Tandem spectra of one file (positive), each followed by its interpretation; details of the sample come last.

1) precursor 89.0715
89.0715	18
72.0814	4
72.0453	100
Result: Likely formula C3H8N2O ([M+H]+, ion C3H9N2O+). (p = 0.85).
Fragment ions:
72.0453 C3H6NO+ (loss of NH3)
89.0715 precursor
Possible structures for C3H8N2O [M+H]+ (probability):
1,1-Dimethylurea, CN(C)C(N)=O, p=0.07
alaninamide, CC(N)C(N)=O, p=0.04
beta-alaninamide, NCCC(N)=O, p=0.03
none of these, p=0.86

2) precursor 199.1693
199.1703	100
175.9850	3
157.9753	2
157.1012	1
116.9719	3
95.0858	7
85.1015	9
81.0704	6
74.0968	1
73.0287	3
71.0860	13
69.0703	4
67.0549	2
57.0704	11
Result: [M+H-H2O]+ of C12H24O3; best candidate, uncertain: 2-hydroxyethyl decanoate, CCCCCCCCCC(=O)OCCO. (p = 0.52).
Fragment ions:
57.0704 C4H9+
67.0549 C5H7+
69.0703 C5H9+
71.0860 C5H11+
73.0287 C3H5O2+
81.0704 C6H9+
85.1015 C6H13+
95.0858 C7H11+
199.1703 precursor
Possible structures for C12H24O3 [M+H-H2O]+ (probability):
2-hydroxyethyl decanoate, CCCCCCCCCC(=O)OCCO, p=0.52
none of these, p=0.48

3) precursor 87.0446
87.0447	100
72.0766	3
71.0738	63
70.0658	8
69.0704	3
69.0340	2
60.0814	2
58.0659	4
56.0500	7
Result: No confident match or formula.

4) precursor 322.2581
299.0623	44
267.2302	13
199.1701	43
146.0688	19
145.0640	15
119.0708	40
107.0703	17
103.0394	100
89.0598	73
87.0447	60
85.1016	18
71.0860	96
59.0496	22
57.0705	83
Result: Small ions: 119.0708 C5H11O3+, 107.0703 C4H11O3+, 103.0394 C4H7O3+, 89.0598 C4H9O2+, 87.0447 C4H7O2+, 85.1016 C6H13+, 71.0860 C5H11+, 59.0496 C3H7O+, 57.0705 C4H9+. Commonly read as 89.0598 (polyethylene glycol unit), though other structures fit.

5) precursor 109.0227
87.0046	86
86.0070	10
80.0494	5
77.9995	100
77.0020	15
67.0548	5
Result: No annotation.

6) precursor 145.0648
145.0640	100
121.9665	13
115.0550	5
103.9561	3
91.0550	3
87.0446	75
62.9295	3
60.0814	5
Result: Ion formula C10H9O+; adduct and structure open.

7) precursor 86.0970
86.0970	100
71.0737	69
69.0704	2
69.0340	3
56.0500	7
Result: Best ion formula, uncertain: C5H12N+. (p = 0.84).
Fragment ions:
56.0500 C3H6N+ (loss of C2H6)
86.0970 precursor
Possible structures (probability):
n,n,n-trimethylethenaminium, C=C[N+](C)(C)C as [M]+, p=0.17
diethyl(methanidylidene)azanium, [CH-]=[N+](CC)CC as [M+H]+, p=0.07
N-ethenyl-N-methylethanamine, C=CN(C)CC as [M+H]+, p=0.03
none of these, p=0.73

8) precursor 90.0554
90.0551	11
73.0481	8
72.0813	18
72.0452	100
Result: Likely formula C3H7NO2 ([M+H]+, ion C3H8NO2+). (p = 0.89).
Fragment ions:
72.0452 C3H6NO+ (loss of H2O)
90.0551 precursor
Possible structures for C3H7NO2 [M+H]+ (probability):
Alanine, CC(N)C(=O)O, p=0.13
1-amino-1-hydroxypropan-2-one, CC(=O)C(N)O, p=0.04
none of these, p=0.83

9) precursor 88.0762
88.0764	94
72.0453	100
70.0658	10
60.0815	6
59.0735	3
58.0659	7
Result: Likely formula C4H9NO ([M+H]+, ion C4H10NO+). (p = 0.75).
Fragment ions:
58.0659 C3H8N+ (loss of CH2O)
60.0815 C3H10N+ (loss of CO)
70.0658 C4H8N+ (loss of H2O)
72.0453 C3H6NO+ (loss of CH4)
88.0764 precursor
Possible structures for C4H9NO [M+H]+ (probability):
Dimethylacetamide, CC(=O)N(C)C, p=0.34
Butyramide, CCCC(N)=O, p=0.14
Isobutyramide, CC(C)C(N)=O, p=0.11
3-aminobut-3-en-1-ol, C=C(N)CCO, p=0.04
3-iminobutan-1-ol, CC(=N)CCO, p=0.04
none of these, p=0.33

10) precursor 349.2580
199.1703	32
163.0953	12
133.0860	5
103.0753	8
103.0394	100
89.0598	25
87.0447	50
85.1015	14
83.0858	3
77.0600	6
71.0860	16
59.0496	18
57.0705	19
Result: Likely formula C18H36O6 ([M+H]+, ion C18H37O6+). (p = 0.76).
Fragment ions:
57.0705 C4H9+
59.0496 C3H7O+
71.0860 C5H11+
77.0600 C3H9O2+
85.1015 C6H13+
87.0447 C4H7O2+
89.0598 C4H9O2+
103.0394 C4H7O3+
103.0753 C5H11O2+
133.0860 C6H13O3+
199.1703 C12H23O2+

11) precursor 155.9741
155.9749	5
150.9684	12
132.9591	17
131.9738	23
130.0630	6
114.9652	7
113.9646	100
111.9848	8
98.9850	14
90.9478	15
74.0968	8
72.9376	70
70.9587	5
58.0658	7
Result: Likely inorganic or metal-containing ion. (p = 0.80).

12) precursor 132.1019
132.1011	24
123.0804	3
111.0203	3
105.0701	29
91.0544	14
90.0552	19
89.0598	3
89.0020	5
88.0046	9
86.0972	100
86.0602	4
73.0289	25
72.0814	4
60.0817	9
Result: Likely formula C6H13NO2 ([M+H]+, ion C6H14NO2+). Class: Carboxylic acids and derivatives. (p = 0.88).
Fragment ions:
60.0817 C3H10N+ (loss of C3H4O2)
72.0814 C4H10N+ (loss of C2H4O2)
73.0289 C3H5O2+ (loss of C3H9N)
86.0972 C5H12N+ (loss of CH2O2)
90.0552 C3H8NO2+ (loss of C3H6)
132.1011 precursor
Possible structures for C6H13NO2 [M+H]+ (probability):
Leucine, CC(C)CC(N)C(=O)O, p=0.09
Isoleucine, CCC(C)C(N)C(=O)O, p=0.03
none of these, p=0.88

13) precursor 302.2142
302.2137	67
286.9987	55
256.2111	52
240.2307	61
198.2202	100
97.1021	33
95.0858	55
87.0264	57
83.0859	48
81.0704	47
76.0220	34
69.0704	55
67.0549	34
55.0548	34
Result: Small ions: 95.0858 C7H11+, 83.0859 C6H11+, 81.0704 C6H9+, 69.0704 C5H9+, 67.0549 C5H7+, 55.0548 C4H7+.

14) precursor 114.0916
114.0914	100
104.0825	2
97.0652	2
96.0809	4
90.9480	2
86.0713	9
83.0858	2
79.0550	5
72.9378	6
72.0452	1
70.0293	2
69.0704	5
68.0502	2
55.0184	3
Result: [M+H]+ of C6H11NO; best candidate, uncertain: Caprolactam, OC1=NCCCCC1. (p = 0.66).
Fragment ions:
55.0184 C3H3O+ (loss of C3H9N)
68.0502 C4H6N+ (loss of C2H6O)
69.0704 C5H9+ (loss of CH3NO)
70.0293 C3H4NO+ (loss of C3H8)
72.0452 C3H6NO+ (loss of C3H6)
79.0550 C6H7+ (loss of H2O + NH3)
96.0809 C6H10N+ (loss of H2O)
97.0652 C6H9O+ (loss of NH3)
114.0914 precursor
Possible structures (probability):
Caprolactam, OC1=NCCCCC1 as [M+H]+, p=0.66
Aminocaproic acid, NCCCCCC(=O)O as [M+H-H2O]+, p=0.04
none of these, p=0.30

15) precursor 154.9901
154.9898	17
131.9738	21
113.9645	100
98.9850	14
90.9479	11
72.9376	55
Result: Likely inorganic or metal-containing ion. (p = 0.80).

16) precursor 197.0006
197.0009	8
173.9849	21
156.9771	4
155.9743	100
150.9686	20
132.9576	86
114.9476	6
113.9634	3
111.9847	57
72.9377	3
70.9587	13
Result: Likely inorganic or metal-containing ion. (p = 0.80).

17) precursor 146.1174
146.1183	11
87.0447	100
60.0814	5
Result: [M]+ of C7H16NO2, probably Acetylcholine, CC(=O)OCC[N+](C)(C)C. Class: Organonitrogen compounds. (p = 0.71).
Fragment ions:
60.0814 C3H10N+ protonated trimethylamine
87.0447 C4H7O2+ (piece *CCOC(C)=O)
146.1183 precursor
Possible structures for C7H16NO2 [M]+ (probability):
Acetylcholine, CC(=O)OCC[N+](C)(C)C, p=0.71
Deoxycarnitine, C[N+](C)(C)CCCC(=O)O, p=0.05
none of these, p=0.24

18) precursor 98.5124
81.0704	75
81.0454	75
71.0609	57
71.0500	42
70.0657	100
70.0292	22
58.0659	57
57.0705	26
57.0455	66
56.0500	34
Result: Not annotated.

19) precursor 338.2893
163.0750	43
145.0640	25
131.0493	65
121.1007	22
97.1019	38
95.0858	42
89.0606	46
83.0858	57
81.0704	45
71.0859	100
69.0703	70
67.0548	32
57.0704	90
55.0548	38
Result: Likely formula C17H36O5 ([M+NH4]+, ion C17H40NO5+). (p = 0.77).
Fragment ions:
55.0548 C4H7+
57.0704 C4H9+
67.0548 C5H7+
69.0703 C5H9+
71.0859 C5H11+
81.0704 C6H9+
83.0858 C6H11+
95.0858 C7H11+
97.1019 C7H13+
121.1007 C9H13+

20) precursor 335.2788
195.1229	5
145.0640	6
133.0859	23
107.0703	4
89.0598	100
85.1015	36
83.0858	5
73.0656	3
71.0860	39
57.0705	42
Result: Tentatively 2-[2-[2-(2-decoxyethoxy)ethoxy]ethoxy]ethanol, CCCCCCCCCCOCCOCCOCCOCCO or a related isomer (C18H38O5, [M+H]+). Class: Organooxygen compounds. (p = 0.70).
Fragment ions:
57.0705 C4H9+
71.0860 C5H11+
83.0858 C6H11+
85.1015 C6H13+
195.1229 C8H19O5+
Possible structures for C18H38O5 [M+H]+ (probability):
2-[2-[2-(2-decoxyethoxy)ethoxy]ethoxy]ethanol, CCCCCCCCCCOCCOCCOCCOCCO, p=0.70
none of these, p=0.30

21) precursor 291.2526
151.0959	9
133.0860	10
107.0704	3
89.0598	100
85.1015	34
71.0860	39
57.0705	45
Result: Tentatively 2-[2-(2-decoxyethoxy)ethoxy]ethanol, CCCCCCCCCCOCCOCCOCCO or a related isomer (C16H34O4, [M+H]+). Class: Organooxygen compounds. (p = 0.54).
Fragment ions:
57.0705 C4H9+
71.0860 C5H11+
85.1015 C6H13+
151.0959 C6H15O4+
Possible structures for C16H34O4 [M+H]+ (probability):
2-[2-(2-decoxyethoxy)ethoxy]ethanol, CCCCCCCCCCOCCOCCOCCO, p=0.54
2-[2-(2-decan-2-yloxyethoxy)ethoxy]ethanol, CCCCCCCCC(C)OCCOCCOCCO, p=0.04
none of these, p=0.42

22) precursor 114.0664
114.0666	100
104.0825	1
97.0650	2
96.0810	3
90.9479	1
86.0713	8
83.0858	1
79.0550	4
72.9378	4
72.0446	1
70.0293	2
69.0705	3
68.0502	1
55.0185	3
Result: Likely formula C4H7N3O ([M+H]+, ion C4H8N3O+).

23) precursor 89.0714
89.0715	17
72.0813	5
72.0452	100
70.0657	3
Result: Likely formula C3H8N2O ([M+H]+, ion C3H9N2O+). (p = 0.85).
Fragment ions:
72.0452 C3H6NO+ (loss of NH3)
89.0715 precursor
Possible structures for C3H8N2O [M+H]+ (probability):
1,1-Dimethylurea, CN(C)C(N)=O, p=0.07
alaninamide, CC(N)C(N)=O, p=0.04
beta-alaninamide, NCCC(N)=O, p=0.03
none of these, p=0.86

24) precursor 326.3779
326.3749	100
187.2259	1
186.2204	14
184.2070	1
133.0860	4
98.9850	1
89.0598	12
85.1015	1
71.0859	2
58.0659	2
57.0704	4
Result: Small ions: 89.0598 C4H9O2+, 85.1015 C6H13+, 71.0859 C5H11+, 57.0704 C4H9+. Commonly read as 89.0598 (polyethylene glycol unit), though other structures fit.

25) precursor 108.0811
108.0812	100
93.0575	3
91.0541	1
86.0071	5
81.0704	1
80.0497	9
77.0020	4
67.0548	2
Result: Ion formula C7H10N+; adduct and structure open. A better scan would help confirm this. (p = 0.93).
Fragment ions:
67.0548 C5H7+ (loss of C2H3N)
80.0497 C5H6N+ (loss of C2H4)
81.0704 C6H9+ (loss of HCN)
91.0541 C7H7+ (loss of NH3)
93.0575 C6H7N+•
108.0812 precursor

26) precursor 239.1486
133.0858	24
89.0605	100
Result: [M+H]+ of C10H22O6, probably pentaethylene glycol, OCCOCCOCCOCCOCCO. Class: Organooxygen compounds. (p = 0.89).
Fragment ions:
89.0605 C4H9O2+ (piece *CCOCCO)
133.0858 C6H13O3+ (piece *CCOCCOCCO)
Possible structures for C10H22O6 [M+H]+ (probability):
pentaethylene glycol, OCCOCCOCCOCCOCCO, p=0.89
none of these, p=0.11

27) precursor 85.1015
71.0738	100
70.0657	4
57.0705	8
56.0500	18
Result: Ion formula C6H13+; adduct and structure open. Possibly formed in the source. Much of the strong signal is not assigned to this ion.

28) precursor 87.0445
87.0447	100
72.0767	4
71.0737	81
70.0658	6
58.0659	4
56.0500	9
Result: Not annotated.

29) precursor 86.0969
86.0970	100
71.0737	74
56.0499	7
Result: Best ion formula, uncertain: C5H12N+. (p = 0.84).
Fragment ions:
56.0499 C3H6N+ (loss of C2H6)
86.0970 precursor
Possible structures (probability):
n,n,n-trimethylethenaminium, C=C[N+](C)(C)C as [M]+, p=0.17
diethyl(methanidylidene)azanium, [CH-]=[N+](CC)CC as [M+H]+, p=0.07
N-ethenyl-N-methylethanamine, C=CN(C)CC as [M+H]+, p=0.03
none of these, p=0.73

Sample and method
Study organism: Rattus norvegicus
MS platform: Thermo Q Exactive HF-X Orbitrap
Preparation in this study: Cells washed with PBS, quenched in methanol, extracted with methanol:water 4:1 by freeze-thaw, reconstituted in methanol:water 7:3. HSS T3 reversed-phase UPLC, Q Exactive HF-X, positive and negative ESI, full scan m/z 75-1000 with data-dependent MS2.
Method: positive ion mode, reversed phase HSS T3
This injection: material: Rat H9C2 cell line; chromatography: Reversed phase; ACQUITY UPLC HSS T3 (100 x 2.1mm,1.8um)
Dataset: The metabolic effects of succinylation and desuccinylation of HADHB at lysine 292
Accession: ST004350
